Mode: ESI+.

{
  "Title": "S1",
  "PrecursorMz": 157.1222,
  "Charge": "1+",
  "peaks": [[53.9393,704],[55.0545,464,"C4H7+"],[69.0698,999,"C5H9+"],[70.9417,363],[73.0284,234,"C3H5O2+"],[74.9373,258],[79.0540,260,"C6H7+"],[81.0697,202,"C6H9+"],[83.0490,436,"C5H7O+"],[83.0853,246,"C6H11+"],[86.9730,215],[93.0697,387,"C7H9+"],[95.0854,309,"C7H11+"],[97.0646,362,"C6H9O+"],[97.1009,320,"C7H13+"],[115.9639,636],[121.1009,194,"C9H13+"],[126.9552,831],[133.9496,428],[139.1113,323,"C9H15O+"],[144.9650,227],[157.1220,247,"precursor"]]
}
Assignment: Ion C9H17O2+, likely [M+H]+ of C9H16O2; structure open. Estimated probability 0.81. RT = 1.0 min

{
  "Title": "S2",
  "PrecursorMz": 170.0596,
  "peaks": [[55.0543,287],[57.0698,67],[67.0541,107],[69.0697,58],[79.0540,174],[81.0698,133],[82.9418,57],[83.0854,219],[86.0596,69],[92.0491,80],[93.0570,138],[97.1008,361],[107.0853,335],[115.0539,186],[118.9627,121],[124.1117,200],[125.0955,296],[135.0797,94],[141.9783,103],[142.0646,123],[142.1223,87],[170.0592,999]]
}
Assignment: Ion formula C11H8NO+; adduct and structure open. This scan alone may not settle the call. RT = 3.0 min

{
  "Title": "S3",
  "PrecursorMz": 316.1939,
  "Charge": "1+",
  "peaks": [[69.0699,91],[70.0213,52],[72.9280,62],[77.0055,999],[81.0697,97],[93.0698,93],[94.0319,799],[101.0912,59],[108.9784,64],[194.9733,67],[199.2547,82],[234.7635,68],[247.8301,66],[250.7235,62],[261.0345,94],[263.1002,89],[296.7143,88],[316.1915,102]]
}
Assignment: By mass alone: 93.0698 C7H9+, 81.0697 C6H9+, 69.0699 C5H9+. Tentative formulas, best first: C16H30NO3S+, score 0.46. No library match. RT = 5.4 min

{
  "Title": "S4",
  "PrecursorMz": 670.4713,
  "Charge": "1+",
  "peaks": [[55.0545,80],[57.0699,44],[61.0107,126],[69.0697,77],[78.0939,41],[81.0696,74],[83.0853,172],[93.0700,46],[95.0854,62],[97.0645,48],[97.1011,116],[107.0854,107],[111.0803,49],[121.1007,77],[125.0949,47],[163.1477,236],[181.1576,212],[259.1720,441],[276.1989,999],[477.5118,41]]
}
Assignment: By mass alone: 163.1477 C12H19+, 121.1007 C9H13+, 107.0854 C8H11+, 97.1011 C7H13+, 95.0854 C7H11+, 83.0853 C6H11+, 81.0696 C6H9+, 69.0697 C5H9+, 55.0545 C4H7+. Tentative formulas, best first: C37H68NO7S+, score 0.38. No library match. RT = 5.8 min

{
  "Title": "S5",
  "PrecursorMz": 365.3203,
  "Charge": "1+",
  "peaks": [[67.0541,90,"C5H7+"],[69.0698,139,"C5H9+"],[79.0539,60,"C6H7+"],[81.0698,143,"C6H9+"],[91.0544,72,"C7H7+"],[93.0697,105,"C7H9+"],[95.0853,196,"C7H11+"],[105.0698,73,"C8H9+"],[107.0855,128,"C8H11+"],[109.1012,95,"C8H13+"],[119.0853,75,"C9H11+"],[121.1010,65,"C9H13+"],[133.1014,90,"C10H13+"],[145.1002,109,"C11H13+"],[147.1169,124,"C11H15+"],[159.1162,81,"C12H15+"],[173.1326,99,"C13H17+"],[199.1476,65,"C15H19+"],[201.1634,87,"C15H21+"],[213.1625,73,"C16H21+"],[281.2265,111,"C21H29+"],[365.3194,999,"precursor"]]
}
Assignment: Ion formula probably C27H41+. Estimated probability 0.87. RT = 6.4 min

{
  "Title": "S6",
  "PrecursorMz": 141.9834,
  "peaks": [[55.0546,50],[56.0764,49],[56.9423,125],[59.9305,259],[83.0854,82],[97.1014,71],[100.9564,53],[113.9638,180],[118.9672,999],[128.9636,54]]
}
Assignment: Reads as inorganic or metal-containing ion. Estimated probability 0.80. RT = 7.4 min

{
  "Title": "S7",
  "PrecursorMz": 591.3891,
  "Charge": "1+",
  "peaks": [[59.0701,49],[67.0541,54,"C5H7+"],[69.0699,90,"C5H9+"],[81.0695,112,"C6H9+"],[84.9222,49],[95.0856,90,"C7H11+"],[151.0751,999,"C9H11O2+"],[157.9688,65],[165.0917,51,"C10H13O2+"],[175.0751,408,"C11H11O2+"],[191.1062,267,"C12H15O2+"],[205.1217,79,"C13H17O2+"],[216.0772,68],[217.0856,269,"C13H13O3+"],[258.1599,60],[349.2704,55],[415.3558,100,"C28H47O2+"],[439.3542,65],[555.3712,267],[573.3801,129],[573.8719,65]]
}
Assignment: Ion formula probably C34H55O8+. Estimated probability 0.70. RT = 8.0 min

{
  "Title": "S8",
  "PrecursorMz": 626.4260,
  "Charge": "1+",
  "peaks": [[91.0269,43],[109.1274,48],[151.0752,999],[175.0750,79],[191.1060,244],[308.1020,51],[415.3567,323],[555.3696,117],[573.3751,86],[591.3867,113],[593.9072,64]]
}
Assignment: Losses from the precursor: H2O + NH3 to 591.3867. By mass alone: 151.0752 C9H11O2+. Formula: undetermined. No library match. RT = 8.1 min

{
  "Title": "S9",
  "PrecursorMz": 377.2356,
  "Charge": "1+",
  "peaks": [[52.0739,47],[55.0180,133,"C3H3O+"],[55.0543,58,"C4H7+"],[57.0700,270,"C4H9+"],[71.0857,141,"C5H11+"],[72.9345,55],[73.0284,287,"C3H5O2+"],[77.0055,124,"C2H5OS+"],[85.1011,117,"C6H13+"],[87.0440,191,"C4H7O2+"],[105.0003,519,"C3H5O2S+"],[119.0159,999,"C4H7O2S+"],[137.0265,71,"C4H9O3S+"],[191.0369,150,"C7H11O4S+"],[240.9096,68],[260.9311,59],[285.2207,130],[359.2242,68,"C19H35O4S+"],[377.2348,193,"precursor"]]
}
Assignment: Ion C19H37O5S+, likely [M+H]+ of C19H36O5S; structure open. Class: Carboxylic acids and derivatives. Estimated probability 0.88. RT = 8.1 min

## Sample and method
Species: Mus musculus
MS platform: Q Exactive
Study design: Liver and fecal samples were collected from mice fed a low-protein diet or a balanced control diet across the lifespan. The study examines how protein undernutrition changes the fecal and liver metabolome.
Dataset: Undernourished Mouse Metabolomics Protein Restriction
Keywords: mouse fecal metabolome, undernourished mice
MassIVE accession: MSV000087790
